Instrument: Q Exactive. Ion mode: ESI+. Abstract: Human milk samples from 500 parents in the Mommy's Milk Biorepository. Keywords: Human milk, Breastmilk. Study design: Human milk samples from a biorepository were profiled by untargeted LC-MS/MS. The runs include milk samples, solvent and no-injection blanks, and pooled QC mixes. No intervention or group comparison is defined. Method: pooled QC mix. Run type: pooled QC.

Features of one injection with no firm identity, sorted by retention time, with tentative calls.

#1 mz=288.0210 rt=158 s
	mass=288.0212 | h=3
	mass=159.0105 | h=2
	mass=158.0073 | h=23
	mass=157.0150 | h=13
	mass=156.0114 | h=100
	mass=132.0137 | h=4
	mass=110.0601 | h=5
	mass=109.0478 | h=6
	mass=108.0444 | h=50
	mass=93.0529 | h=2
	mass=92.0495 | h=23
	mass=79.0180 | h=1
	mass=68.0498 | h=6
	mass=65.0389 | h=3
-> Tentatively Cc1onc(NS(=O)(=O)c2ccc(N)cc2)c1Cl (C10H10ClN3O3S, [M+H]+). Estimated probability 0.67.
Peaks:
68.0498 C4H6N+
92.0495 C6H6N+ (C4H5ClN2O3S lost)
108.0444 C6H6NO+ (C4H5ClN2O2S lost)
110.0601 C6H8NO+ (C4H3ClN2O2S lost)
156.0114 C6H6NO2S+ (C4H5ClN2O lost)
288.0212 C10H11ClN3O3S+ precursor
Possible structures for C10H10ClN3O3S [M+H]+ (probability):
Cc1onc(NS(=O)(=O)c2ccc(N)cc2)c1Cl 0.67
other 0.33

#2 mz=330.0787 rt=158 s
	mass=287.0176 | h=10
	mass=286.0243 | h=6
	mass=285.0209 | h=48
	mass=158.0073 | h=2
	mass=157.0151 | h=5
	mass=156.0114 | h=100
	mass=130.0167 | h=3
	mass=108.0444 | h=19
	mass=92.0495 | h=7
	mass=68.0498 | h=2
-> Mass differences fit C2H7N to 285.0209. Small ions: 108.0444 C6H6NO+, 92.0495 C6H6N+.

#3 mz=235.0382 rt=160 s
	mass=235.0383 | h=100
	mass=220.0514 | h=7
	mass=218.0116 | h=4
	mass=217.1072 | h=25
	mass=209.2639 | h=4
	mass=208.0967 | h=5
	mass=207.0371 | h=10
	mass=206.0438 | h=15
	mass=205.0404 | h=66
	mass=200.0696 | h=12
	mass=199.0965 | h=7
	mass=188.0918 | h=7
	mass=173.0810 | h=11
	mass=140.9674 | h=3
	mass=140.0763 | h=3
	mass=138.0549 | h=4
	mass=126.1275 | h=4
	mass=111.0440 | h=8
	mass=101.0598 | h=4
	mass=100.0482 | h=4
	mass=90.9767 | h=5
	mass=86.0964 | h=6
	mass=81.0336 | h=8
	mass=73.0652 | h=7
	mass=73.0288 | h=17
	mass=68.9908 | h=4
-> Best ion formula, uncertain: C10H8ClN4O+. This spectrum alone may not be enough to confirm it.

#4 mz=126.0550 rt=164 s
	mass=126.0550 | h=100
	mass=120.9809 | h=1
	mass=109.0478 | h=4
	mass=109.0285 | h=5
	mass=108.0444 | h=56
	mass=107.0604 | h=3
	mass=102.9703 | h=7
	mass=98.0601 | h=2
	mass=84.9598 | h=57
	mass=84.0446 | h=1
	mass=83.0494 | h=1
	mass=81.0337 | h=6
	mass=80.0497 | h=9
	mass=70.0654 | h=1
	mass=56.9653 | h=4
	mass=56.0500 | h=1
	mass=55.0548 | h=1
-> C6H8NO2+; most likely C6H7NO2 as [M+H]+. No structure assigned. Likely class: Phenols. Estimated probability 0.96.
Peaks:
80.0497 C5H6N+ (CH2O2 lost)
81.0337 C5H5O+ (CH3NO lost)
108.0444 C6H6NO+ (H2O lost)
109.0285 C6H5O2+ (NH3 lost)
126.0550 C6H8NO2+ precursor
Possible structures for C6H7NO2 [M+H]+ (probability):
4-aminobenzene-1,3-diol, Nc1ccc(O)cc1O 0.11
4-Aminocatechol, Nc1ccc(O)c(O)c1 0.11
3-aminobenzene-1,2-diol, Nc1cccc(O)c1O 0.07
2-aminobenzene-1,3-diol, Nc1c(O)cccc1O 0.05
aminohydroquinone, Nc1cc(O)ccc1O 0.04
other 0.62

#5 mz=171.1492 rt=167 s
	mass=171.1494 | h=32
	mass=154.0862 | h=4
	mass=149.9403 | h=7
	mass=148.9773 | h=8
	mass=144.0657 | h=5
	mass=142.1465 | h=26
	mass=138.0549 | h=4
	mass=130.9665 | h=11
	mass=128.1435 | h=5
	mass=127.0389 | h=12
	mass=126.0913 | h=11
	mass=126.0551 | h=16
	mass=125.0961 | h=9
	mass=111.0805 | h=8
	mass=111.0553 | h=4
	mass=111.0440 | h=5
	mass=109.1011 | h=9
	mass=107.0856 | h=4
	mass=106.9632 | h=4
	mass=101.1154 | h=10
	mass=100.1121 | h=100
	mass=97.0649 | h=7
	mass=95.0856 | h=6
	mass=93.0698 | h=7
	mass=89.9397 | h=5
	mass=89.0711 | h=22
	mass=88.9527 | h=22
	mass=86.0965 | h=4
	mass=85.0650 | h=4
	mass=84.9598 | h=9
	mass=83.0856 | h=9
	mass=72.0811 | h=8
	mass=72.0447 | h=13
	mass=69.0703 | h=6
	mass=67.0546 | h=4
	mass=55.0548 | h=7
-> C9H19N2O+; most likely C9H18N2O as [M+H]+. No structure assigned. Estimated probability 0.80.
Peaks:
55.0548 C4H7+ (C5H12N2O lost)
67.0546 C5H7+ (C4H12N2O lost)
69.0703 C5H9+ (C4H10N2O lost)
72.0447 C3H6NO+ (C6H13N lost)
72.0811 C4H10N+ (C5H9NO lost)
83.0856 C6H11+ (C3H8N2O lost)
89.0711 C3H9N2O+ (C6H10 lost)
93.0698 C7H9+ (C2H10N2O lost)
95.0856 C7H11+ (C2H8N2O lost)
97.0649 C6H9O+ (C3H10N2 lost)
100.1121 C6H14N+ (C3H5NO lost)
109.1011 C8H13+ (CH6N2O lost)
111.0805 C7H11O+ (C2H8N2 lost)
125.0961 C8H13O+ (CH6N2 lost)
126.0913 C7H12NO+ (C2H7N lost)
128.1435 C8H18N+ (HNCO lost)
171.1494 C9H19N2O+ precursor

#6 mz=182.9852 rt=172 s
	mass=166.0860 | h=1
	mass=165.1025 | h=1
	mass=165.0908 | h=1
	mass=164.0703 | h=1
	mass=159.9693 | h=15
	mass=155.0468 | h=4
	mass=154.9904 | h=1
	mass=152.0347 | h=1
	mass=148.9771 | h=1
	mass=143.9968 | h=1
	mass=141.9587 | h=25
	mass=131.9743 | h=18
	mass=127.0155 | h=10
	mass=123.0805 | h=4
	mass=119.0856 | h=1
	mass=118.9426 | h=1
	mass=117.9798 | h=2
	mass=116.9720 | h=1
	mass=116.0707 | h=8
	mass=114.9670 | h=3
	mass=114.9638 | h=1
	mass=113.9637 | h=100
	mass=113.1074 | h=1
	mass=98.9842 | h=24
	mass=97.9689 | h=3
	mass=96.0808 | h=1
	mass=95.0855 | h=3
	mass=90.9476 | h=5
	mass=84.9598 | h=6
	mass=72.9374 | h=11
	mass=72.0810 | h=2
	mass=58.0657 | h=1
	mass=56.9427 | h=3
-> Reads as inorganic or metal-containing ion. Estimated probability 0.80.

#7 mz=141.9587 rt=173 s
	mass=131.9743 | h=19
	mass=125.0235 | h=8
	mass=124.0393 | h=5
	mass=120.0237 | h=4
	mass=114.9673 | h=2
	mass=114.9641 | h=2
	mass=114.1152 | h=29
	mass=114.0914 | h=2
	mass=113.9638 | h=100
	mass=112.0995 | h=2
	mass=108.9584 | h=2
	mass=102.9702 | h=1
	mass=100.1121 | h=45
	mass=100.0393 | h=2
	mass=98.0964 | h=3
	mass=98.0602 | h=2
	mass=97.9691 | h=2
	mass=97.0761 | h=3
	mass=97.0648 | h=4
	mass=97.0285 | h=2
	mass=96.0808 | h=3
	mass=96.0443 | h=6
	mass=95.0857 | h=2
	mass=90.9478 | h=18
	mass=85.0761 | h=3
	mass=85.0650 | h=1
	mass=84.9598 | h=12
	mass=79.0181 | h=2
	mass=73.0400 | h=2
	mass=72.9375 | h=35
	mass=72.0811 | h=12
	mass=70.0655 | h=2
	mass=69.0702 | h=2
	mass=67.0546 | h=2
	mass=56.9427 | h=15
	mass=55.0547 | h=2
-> Reads as inorganic or metal-containing ion. Estimated probability 0.80.

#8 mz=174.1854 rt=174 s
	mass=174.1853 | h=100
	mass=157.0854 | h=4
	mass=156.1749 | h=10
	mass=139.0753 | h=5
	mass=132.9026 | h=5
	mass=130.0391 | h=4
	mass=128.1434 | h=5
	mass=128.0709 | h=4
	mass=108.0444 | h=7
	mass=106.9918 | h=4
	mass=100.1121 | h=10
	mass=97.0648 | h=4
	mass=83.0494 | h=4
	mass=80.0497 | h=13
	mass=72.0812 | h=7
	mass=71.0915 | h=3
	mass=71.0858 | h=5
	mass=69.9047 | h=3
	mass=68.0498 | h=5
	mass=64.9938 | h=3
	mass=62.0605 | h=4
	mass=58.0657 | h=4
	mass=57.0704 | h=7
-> C10H24NO+; most likely C10H23NO as [M+H]+. No structure assigned.

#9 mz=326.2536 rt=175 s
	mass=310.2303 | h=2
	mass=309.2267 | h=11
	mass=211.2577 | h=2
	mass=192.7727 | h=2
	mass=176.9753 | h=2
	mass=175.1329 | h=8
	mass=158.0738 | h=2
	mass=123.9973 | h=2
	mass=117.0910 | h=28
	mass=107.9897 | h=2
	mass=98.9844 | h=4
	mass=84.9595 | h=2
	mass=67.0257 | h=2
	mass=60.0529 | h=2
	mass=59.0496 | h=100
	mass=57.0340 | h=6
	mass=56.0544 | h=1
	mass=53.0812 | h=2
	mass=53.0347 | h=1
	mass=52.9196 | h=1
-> Tentatively PPG (5), CC(O)COC(C)COC(C)COC(C)COC(C)CO (C15H32O6, [M+NH4]+). Estimated probability 0.70.
Peaks:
57.0340 C3H5O+
59.0496 C3H7O+
117.0910 C6H13O2+
175.1329 C9H19O3+ (C6H17NO3 lost)
309.2267 C15H33O6+ (NH3 lost)
Possible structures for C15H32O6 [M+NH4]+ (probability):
PPG (5), CC(O)COC(C)COC(C)COC(C)COC(C)CO 0.70
OCCCOCCCOCCCOCCCOCCCO 0.09
CC(O)COCC(C)OC(C)COCC(C)OC(C)CO 0.03
other 0.18

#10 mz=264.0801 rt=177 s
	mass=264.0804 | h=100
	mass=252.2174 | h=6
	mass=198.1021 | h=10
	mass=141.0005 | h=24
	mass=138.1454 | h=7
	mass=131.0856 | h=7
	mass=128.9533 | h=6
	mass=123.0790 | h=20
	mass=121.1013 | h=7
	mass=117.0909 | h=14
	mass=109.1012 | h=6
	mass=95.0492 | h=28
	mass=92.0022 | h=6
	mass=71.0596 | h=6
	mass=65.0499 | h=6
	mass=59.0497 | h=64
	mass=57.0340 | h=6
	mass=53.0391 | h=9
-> Tentatively N-(4,6-dimethylpyrimidin-2-yl)benzenesulfonamide, Cc1cc(C)nc(NS(=O)(=O)c2ccccc2)n1 (C12H13N3O2S, [M+H]+). Likely class: Benzene and substituted derivatives. Estimated probability 0.66.
Peaks:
53.0391 C4H5+
57.0340 C3H5O+
59.0497 C3H7O+
71.0596 C3H7N2+ (C9H7NO2S lost)
95.0492 C6H7O+ (C6H7N3OS lost)
121.1013 C9H13+ (C3HN3O2S lost)
123.0790 C6H9N3+•
131.0856 C10H11+ (C2H3N3O2S lost)
141.0005 C6H5O2S+ (C6H9N3 lost)
198.1021 C12H12N3+ (H2O2S lost)
264.0804 C12H14N3O2S+ precursor
Possible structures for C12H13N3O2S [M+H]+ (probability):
N-(4,6-dimethylpyrimidin-2-yl)benzenesulfonamide, Cc1cc(C)nc(NS(=O)(=O)c2ccccc2)n1 0.66
other 0.34

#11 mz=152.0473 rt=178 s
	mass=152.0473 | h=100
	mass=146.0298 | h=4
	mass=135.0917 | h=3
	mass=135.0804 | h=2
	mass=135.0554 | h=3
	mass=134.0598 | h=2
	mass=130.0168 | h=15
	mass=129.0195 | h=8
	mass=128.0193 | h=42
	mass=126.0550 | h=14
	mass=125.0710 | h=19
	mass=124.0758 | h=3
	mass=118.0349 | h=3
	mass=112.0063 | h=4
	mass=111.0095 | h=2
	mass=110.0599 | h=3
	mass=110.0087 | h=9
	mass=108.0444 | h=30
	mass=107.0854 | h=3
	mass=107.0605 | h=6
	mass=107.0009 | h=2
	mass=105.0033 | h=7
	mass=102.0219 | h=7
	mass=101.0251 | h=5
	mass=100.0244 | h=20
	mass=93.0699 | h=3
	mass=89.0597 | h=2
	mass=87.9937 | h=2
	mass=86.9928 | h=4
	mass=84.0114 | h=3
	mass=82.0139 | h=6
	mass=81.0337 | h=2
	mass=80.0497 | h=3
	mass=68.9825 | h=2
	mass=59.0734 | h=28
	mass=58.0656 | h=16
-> Best ion formula, uncertain: C6H11KNO+. Another ion of the same compound would help confirm this.

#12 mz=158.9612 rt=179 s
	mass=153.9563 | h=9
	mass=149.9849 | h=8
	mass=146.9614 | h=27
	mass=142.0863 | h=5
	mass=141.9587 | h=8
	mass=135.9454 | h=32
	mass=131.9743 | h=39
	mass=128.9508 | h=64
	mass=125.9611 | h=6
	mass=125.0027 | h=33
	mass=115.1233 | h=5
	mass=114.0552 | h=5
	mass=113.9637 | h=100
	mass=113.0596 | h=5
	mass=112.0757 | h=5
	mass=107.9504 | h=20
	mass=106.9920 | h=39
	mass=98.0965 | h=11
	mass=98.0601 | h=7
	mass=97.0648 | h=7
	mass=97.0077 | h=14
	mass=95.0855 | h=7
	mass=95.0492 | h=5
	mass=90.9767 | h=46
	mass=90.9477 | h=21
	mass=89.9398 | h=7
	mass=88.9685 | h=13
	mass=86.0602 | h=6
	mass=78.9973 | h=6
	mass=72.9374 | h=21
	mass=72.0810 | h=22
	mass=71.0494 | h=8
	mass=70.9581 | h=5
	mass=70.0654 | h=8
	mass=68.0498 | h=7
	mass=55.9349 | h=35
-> Reads as inorganic or metal-containing ion. Estimated probability 0.80.

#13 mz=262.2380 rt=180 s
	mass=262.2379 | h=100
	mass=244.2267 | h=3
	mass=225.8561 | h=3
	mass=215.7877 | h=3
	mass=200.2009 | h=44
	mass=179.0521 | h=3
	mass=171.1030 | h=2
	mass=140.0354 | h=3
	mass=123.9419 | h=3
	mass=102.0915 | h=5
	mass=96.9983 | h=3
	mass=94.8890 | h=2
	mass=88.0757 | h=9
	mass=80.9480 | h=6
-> Likely 2-[2-(2-hydroxyethoxy)ethyl-octylamino]ethanol, CCCCCCCCN(CCO)CCOCCO (C14H31NO3, [M+H]+). This scan alone may not settle the call. Estimated probability 0.70.
Peaks:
88.0757 C4H10NO+ (C10H22O2 lost)
102.0915 C5H12NO+ (C9H20O2 lost)
200.2009 C12H26NO+ (*CCN(CCO)CCCCCCCC)
244.2267 C14H30NO2+ (H2O lost)
262.2379 C14H32NO3+ precursor
Possible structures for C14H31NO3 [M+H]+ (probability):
2-[2-(2-hydroxyethoxy)ethyl-octylamino]ethanol, CCCCCCCCN(CCO)CCOCCO 0.70
other 0.30

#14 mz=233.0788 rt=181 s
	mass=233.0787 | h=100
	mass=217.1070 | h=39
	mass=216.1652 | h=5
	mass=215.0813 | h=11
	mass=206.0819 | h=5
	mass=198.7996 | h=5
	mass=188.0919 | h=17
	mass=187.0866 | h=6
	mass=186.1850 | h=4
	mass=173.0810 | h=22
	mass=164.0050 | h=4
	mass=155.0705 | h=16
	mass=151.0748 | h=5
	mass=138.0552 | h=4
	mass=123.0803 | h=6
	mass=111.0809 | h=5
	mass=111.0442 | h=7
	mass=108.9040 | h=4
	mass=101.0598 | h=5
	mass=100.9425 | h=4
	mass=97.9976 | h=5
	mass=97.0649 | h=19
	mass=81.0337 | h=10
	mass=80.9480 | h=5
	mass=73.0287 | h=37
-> C11H14NaO4+; most likely C11H14O4 as [M+Na]+. No structure assigned. Another ion of the same compound would help confirm this. Estimated probability 0.70.
Peaks:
73.0287 C3H5O2+ (C8H9NaO2 lost)
81.0337 C5H5O+ (C6H9NaO3 lost)
97.0649 C6H9O+ (C5H5NaO3 lost)
101.0598 C5H9O2+ (C6H5NaO2 lost)
111.0442 C6H7O2+ (C5H7NaO2 lost)
111.0809 C7H11O+ (C4H3NaO3 lost)
123.0803 C8H11O+ (C3H3NaO3 lost)
151.0748 C9H11O2+ (C2H3NaO2 lost)
155.0705 C8H11O3+ (C3H3NaO lost)
173.0810 C8H13O4+ (C3HNa lost)
233.0787 C11H14NaO4+ precursor

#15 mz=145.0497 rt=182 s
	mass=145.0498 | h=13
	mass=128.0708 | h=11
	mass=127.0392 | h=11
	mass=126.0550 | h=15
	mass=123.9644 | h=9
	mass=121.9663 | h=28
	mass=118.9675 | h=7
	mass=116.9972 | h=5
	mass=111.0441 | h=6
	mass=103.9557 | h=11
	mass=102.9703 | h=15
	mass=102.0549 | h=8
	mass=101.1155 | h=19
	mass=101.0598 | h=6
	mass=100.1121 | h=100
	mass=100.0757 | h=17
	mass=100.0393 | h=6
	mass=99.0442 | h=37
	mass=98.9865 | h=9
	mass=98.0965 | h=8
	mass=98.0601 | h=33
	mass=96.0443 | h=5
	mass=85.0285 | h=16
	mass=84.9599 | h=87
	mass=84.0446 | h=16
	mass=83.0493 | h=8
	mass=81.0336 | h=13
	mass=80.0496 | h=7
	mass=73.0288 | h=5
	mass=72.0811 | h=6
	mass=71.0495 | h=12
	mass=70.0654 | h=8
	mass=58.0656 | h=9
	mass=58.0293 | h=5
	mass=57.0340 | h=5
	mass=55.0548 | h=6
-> Composition C6H9O4+; not identified further. Some main peaks are unassigned, so the spectrum may be mixed.
